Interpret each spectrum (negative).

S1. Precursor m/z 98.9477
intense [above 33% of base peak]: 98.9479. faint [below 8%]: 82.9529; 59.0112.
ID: Reads as inorganic or metal-containing ion. This scan alone may not settle the call. It comes off at 239 s. Collision energy 35.

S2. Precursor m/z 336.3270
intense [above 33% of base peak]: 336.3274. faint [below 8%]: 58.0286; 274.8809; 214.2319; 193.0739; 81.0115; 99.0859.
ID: Tentative composition C22H42NO-. It comes off at 235 s. Collision energy 35.

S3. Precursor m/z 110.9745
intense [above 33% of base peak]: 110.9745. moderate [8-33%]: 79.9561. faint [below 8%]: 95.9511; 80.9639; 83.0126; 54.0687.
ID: Reads as inorganic or metal-containing ion. It comes off at 238 s. Collision energy 35.

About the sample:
Mass spectrometer: Q Exactive
Preparation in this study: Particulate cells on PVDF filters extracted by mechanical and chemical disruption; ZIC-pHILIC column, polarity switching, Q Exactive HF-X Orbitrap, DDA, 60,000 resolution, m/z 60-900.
Material: marine particulate matter on filter
Setting: Puget Sound seawater, 8 m depth, summer
Latitude and longitude as deposited: 48.15 N, 123.01 W
Method: HILIC negative mode DDA
Treatment: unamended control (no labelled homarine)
Time: 0 hours
Dataset: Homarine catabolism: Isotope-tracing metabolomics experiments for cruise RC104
